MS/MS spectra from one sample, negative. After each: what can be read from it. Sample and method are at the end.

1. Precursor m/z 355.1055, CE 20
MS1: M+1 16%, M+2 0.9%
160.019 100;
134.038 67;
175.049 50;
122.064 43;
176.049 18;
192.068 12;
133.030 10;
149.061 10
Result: Ion formula C16H19O9-; adduct and structure open. Some main peaks are unassigned, so the spectrum may be mixed. Retention 15 s.

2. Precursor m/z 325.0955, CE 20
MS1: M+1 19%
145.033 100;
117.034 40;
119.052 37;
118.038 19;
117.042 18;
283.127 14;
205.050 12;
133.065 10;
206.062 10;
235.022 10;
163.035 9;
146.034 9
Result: Ion formula probably C15H17O8-. This scan alone may not settle the call. Some main peaks are unassigned, so the spectrum may be mixed. Retention 16 s.

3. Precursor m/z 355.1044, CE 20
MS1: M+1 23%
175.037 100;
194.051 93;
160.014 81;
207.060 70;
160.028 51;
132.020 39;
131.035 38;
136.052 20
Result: Ion formula C16H19O9-; adduct and structure open. This scan alone may not settle the call. Some main peaks are unassigned, so the spectrum may be mixed. Retention 16 s.

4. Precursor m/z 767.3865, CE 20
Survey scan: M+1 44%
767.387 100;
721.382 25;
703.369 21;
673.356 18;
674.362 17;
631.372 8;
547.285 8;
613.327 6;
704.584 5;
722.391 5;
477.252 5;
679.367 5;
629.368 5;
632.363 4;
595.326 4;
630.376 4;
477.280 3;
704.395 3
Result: Mass differences fit CH2O2 to 721.382, CH2O2 + H2O to 703.369. No formula scored well. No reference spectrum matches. Retention 18 s.

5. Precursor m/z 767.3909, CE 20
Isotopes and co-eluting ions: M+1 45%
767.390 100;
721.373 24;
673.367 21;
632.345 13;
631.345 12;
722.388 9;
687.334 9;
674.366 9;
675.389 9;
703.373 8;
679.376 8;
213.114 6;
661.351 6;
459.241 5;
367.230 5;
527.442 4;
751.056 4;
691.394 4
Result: Mass differences fit CH2O2 + H2O to 703.373. No formula scored well. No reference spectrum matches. Retention 19 s.

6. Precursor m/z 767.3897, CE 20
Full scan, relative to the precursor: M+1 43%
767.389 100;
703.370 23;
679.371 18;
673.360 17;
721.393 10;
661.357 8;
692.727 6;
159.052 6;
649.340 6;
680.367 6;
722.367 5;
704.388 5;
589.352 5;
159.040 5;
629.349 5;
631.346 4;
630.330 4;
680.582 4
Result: Mass differences fit CH3NO to 722.367, CH2O2 + H2O to 703.370. No formula scored well. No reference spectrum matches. Retention 21 s.

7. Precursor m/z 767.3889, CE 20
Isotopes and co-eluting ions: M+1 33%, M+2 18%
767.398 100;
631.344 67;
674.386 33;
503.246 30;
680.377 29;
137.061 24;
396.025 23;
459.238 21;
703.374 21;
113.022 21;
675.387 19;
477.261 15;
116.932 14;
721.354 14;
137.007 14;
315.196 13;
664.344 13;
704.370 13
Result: Mass differences fit CH2O2 + H2O to 703.374. No formula scored well. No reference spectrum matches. Retention 23 s.

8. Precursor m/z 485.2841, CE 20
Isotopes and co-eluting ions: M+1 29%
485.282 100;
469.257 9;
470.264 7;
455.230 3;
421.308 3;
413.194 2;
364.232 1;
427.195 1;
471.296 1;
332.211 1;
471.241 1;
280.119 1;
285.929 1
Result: Ion formula probably C29H42O4P-. This scan alone may not settle the call. Retention 109 s.

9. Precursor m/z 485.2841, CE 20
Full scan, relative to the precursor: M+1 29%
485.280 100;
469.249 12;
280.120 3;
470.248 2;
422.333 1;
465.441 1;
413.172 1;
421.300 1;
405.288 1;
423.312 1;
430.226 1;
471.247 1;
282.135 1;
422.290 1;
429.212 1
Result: Tentatively CC(C)(C)c1cc2c(c(C(C)(C)C)c1)OP(=O)(O)Oc1c(cc(C(C)(C)C)cc1C(C)(C)C)C2 (C29H43O4P, [M-H]-). This scan alone may not settle the call. Retention 109 s.
Candidates for C29H43O4P [M-H]-, with the chance of each: 58% CC(C)(C)c1cc2c(c(C(C)(C)C)c1)OP(=O)(O)Oc1c(cc(C(C)(C)C)cc1C(C)(C)C)C2; 42% none of these
Peaks: 469.249 C28H38O4P- loss of CH4; 485.280 C29H42O4P- precursor

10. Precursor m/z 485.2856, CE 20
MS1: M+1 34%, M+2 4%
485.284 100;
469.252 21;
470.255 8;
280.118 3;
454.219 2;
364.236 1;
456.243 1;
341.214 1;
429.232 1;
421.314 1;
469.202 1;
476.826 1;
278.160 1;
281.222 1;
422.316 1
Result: Tentatively CC(C)(C)c1cc2c(c(C(C)(C)C)c1)OP(=O)(O)Oc1c(cc(C(C)(C)C)cc1C(C)(C)C)C2 (C29H43O4P, [M-H]-). This scan alone may not settle the call. Retention 110 s.
Candidates for C29H43O4P [M-H]-, with the chance of each: 58% CC(C)(C)c1cc2c(c(C(C)(C)C)c1)OP(=O)(O)Oc1c(cc(C(C)(C)C)cc1C(C)(C)C)C2; 42% none of these
Peaks: 469.252 C28H38O4P- loss of CH4; 485.284 C29H42O4P- precursor

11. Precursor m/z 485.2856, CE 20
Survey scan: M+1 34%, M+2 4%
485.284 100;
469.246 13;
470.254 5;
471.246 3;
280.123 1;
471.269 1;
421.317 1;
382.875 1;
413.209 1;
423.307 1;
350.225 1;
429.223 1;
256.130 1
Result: Ion formula probably C29H42O4P-. This scan alone may not settle the call. Retention 110 s.

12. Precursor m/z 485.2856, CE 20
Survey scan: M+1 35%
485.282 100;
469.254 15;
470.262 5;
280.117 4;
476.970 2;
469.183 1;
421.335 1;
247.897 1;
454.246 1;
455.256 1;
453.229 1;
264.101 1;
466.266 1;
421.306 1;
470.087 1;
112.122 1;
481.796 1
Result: Tentatively CC(C)(C)c1cc2c(c(C(C)(C)C)c1)OP(=O)(O)Oc1c(cc(C(C)(C)C)cc1C(C)(C)C)C2 (C29H43O4P, [M-H]-). This scan alone may not settle the call. Retention 110 s.
Candidates for C29H43O4P [M-H]-, with the chance of each: 58% CC(C)(C)c1cc2c(c(C(C)(C)C)c1)OP(=O)(O)Oc1c(cc(C(C)(C)C)cc1C(C)(C)C)C2; 42% none of these
Peaks: 469.254 C28H38O4P- loss of CH4; 470.262 C28H39O4P-•; 485.282 C29H42O4P- precursor

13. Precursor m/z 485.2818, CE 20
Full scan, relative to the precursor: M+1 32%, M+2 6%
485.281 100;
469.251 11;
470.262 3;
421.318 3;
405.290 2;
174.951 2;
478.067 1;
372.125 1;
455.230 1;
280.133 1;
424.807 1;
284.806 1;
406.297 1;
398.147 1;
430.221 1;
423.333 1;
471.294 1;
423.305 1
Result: Tentatively CC(C)(C)c1cc2c(c(C(C)(C)C)c1)OP(=O)(O)Oc1c(cc(C(C)(C)C)cc1C(C)(C)C)C2 (C29H43O4P, [M-H]-). This scan alone may not settle the call. Retention 111 s.
Candidates for C29H43O4P [M-H]-, with the chance of each: 58% CC(C)(C)c1cc2c(c(C(C)(C)C)c1)OP(=O)(O)Oc1c(cc(C(C)(C)C)cc1C(C)(C)C)C2; 42% none of these
Peaks: 469.251 C28H38O4P- loss of CH4; 470.262 C28H39O4P-•; 485.281 C29H42O4P- precursor

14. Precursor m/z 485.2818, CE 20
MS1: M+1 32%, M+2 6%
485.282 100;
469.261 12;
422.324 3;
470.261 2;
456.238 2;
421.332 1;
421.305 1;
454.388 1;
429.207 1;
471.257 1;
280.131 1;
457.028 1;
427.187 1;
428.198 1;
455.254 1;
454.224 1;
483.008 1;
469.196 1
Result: Ion formula probably C29H42O4P-. This scan alone may not settle the call. Retention 111 s.

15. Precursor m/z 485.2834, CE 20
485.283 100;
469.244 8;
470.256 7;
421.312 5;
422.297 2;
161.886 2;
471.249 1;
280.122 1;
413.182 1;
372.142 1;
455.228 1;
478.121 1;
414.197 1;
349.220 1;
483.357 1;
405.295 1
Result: Ion formula probably C29H42O4P-. This scan alone may not settle the call. Retention 111 s.

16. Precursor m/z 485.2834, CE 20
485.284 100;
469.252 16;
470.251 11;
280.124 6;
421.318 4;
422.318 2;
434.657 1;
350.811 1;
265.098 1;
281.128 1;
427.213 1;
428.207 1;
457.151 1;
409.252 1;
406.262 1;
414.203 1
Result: Tentatively CC(C)(C)c1cc2c(c(C(C)(C)C)c1)OP(=O)(O)Oc1c(cc(C(C)(C)C)cc1C(C)(C)C)C2 (C29H43O4P, [M-H]-). This scan alone may not settle the call. Retention 112 s.
Candidates for C29H43O4P [M-H]-, with the chance of each: 58% CC(C)(C)c1cc2c(c(C(C)(C)C)c1)OP(=O)(O)Oc1c(cc(C(C)(C)C)cc1C(C)(C)C)C2; 42% none of these
Peaks: 280.124 C15H21O3P-•; 469.252 C28H38O4P- loss of CH4; 485.284 C29H42O4P- precursor

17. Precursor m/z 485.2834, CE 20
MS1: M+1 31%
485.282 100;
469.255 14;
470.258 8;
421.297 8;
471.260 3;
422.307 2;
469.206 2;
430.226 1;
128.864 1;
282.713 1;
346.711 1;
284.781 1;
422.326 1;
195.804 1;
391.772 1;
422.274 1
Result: Tentatively CC(C)(C)c1cc2c(c(C(C)(C)C)c1)OP(=O)(O)Oc1c(cc(C(C)(C)C)cc1C(C)(C)C)C2 (C29H43O4P, [M-H]-). This scan alone may not settle the call. Retention 112 s.
Candidates for C29H43O4P [M-H]-, with the chance of each: 58% CC(C)(C)c1cc2c(c(C(C)(C)C)c1)OP(=O)(O)Oc1c(cc(C(C)(C)C)cc1C(C)(C)C)C2; 42% none of these
Peaks: 469.255 C28H38O4P- loss of CH4; 470.258 C28H39O4P-•; 485.282 C29H42O4P- precursor

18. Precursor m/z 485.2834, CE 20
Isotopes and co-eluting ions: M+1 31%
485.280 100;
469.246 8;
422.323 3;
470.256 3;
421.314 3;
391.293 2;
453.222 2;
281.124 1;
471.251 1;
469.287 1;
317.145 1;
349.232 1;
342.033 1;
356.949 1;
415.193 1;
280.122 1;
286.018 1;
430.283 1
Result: Ion formula probably C29H42O4P-. This scan alone may not settle the call. Retention 112 s.

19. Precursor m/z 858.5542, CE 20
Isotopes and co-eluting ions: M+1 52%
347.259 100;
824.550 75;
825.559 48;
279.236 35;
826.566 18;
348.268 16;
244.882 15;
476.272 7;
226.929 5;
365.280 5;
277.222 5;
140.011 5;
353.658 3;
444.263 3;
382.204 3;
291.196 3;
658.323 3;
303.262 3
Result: Ion formula probably C45H81NO12P-. This scan alone may not settle the call. Retention 186 s.

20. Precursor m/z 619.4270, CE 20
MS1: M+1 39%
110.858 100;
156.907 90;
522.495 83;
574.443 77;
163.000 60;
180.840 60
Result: Ion formula C36H59O8-; adduct and structure open. This scan alone may not settle the call. Some main peaks are unassigned, so the spectrum may be mixed. Retention 187 s.

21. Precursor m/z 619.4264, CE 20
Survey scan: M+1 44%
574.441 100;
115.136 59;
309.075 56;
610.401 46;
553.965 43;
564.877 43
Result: Ion formula probably C36H59O8-. This scan alone may not settle the call. Retention 189 s.

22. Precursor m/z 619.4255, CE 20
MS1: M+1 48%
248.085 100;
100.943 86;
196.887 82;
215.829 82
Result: Ion formula probably C36H59O8-. Some main peaks are unassigned, so the spectrum may be mixed. Retention 189 s.

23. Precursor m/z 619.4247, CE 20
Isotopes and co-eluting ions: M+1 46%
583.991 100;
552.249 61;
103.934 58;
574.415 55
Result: Ion formula probably C36H59O8-. This scan alone may not settle the call. Some main peaks are unassigned, so the spectrum may be mixed. Retention 199 s.

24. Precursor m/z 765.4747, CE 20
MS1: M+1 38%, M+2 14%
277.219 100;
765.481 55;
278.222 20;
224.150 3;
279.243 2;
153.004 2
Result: No formula scored well. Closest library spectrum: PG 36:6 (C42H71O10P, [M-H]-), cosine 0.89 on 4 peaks; too weak to name it. Retention 201 s.

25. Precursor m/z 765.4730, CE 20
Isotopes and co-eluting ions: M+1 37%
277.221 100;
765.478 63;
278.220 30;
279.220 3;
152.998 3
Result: Ion formula C42H70O10P-; adduct and structure open. Another ion of the same compound would help confirm this. Some main peaks are unassigned, so the spectrum may be mixed. Retention 202 s.

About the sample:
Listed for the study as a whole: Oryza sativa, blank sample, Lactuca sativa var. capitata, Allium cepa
Acquired on: Waters Xevo G2 Q-Tof
Run details: cultivar: Kyoshizuku; organism: Cucumis sativus; growth med: soil (promix and vermiculite); tissue: leaf, stem
Data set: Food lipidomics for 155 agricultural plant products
